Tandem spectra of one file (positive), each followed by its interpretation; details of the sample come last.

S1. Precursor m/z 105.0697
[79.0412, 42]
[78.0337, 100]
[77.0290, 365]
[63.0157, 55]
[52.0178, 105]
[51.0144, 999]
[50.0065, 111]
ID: Tentative composition C8H9+. Some main peaks are unassigned, so the spectrum may be mixed. RT 0.9 min.

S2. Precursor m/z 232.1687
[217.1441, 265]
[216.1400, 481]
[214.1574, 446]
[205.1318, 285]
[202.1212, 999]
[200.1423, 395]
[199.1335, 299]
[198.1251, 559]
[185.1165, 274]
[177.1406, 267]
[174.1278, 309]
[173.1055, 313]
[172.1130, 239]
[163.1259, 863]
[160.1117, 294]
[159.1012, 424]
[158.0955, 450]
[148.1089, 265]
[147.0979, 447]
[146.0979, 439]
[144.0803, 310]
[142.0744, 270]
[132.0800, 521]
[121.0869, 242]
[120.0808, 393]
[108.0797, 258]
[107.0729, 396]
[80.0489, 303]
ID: Ion C13H23NNaO+, likely [M+Na]+ of C13H23NO; structure open. This ion alone may not settle the call. (p = 0.73). RT 1.0 min.
Assigned peaks: m/z 214.1574 C13H21NNa+; m/z 202.1212 C11H17NNaO+; m/z 200.1423 C12H19NNa+; m/z 148.1089 C8H15NNa+; m/z 120.0808 C8H10N+; m/z 80.0489 C5H6N+

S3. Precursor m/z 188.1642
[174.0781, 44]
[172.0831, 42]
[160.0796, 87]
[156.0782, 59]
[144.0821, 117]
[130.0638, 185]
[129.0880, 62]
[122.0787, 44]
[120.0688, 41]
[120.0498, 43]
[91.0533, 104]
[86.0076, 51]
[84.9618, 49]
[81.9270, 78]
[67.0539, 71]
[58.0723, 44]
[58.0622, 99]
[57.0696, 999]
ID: Tentative composition C10H22NO2+. (p = 0.84). RT 0.9 min.
Assigned peaks: m/z 91.0533 C7H7+; m/z 67.0539 C5H7+; m/z 57.0696 C4H9+

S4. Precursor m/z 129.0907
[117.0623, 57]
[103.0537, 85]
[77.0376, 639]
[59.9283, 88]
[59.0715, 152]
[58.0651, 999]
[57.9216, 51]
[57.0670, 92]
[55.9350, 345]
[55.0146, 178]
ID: Ion C7H13O2+, likely [M+H]+ of C7H12O2; structure open. Some main peaks are unassigned, so the spectrum may be mixed. RT 0.9 min.

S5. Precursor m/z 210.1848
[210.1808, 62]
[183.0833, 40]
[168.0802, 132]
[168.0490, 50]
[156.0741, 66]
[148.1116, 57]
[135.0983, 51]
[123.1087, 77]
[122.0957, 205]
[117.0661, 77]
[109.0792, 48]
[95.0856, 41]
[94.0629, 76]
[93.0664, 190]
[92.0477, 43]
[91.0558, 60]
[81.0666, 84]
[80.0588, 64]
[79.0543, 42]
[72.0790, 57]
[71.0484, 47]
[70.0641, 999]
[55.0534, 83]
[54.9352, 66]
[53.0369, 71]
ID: Ion C13H24NO+, likely [M+H]+ of C13H23NO; structure open. (p = 0.80). RT 1.0 min.
Assigned peaks: m/z 148.1116 C10H14N+; m/z 122.0957 C8H12N+; m/z 95.0856 C7H11+; m/z 79.0543 C6H7+; m/z 71.0484 C4H7O+; m/z 70.0641 C4H8N+; m/z 55.0534 C4H7+

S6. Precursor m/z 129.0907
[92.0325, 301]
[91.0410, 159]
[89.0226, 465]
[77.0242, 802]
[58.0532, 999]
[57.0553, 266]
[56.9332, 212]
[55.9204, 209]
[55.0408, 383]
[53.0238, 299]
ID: Ion C7H13O2+, likely [M+H]+ of C7H12O2; structure open. Some main peaks are unassigned, so the spectrum may be mixed. RT 0.9 min.

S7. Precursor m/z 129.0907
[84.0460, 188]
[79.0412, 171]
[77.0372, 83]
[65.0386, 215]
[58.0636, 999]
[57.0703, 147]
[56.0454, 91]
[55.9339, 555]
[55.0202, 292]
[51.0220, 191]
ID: Tentative composition C7H13O2+. Some main peaks are unassigned, so the spectrum may be mixed. RT 0.9 min.

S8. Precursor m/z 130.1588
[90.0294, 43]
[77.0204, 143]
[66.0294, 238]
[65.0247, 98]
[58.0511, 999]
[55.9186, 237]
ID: Tentative composition C8H20N+. Some main peaks are unassigned, so the spectrum may be mixed. RT 0.9 min.

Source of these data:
Study organism: Marine sponges, algae and tunicates
Study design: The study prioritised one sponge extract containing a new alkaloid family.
Extract: n-BuOH partition of EtOH extract
Material: marine sponge n-BuOH extract
Method: UPLC-QTOF MS/MS, Agilent 6545
Data set: Marine Specimens Lab
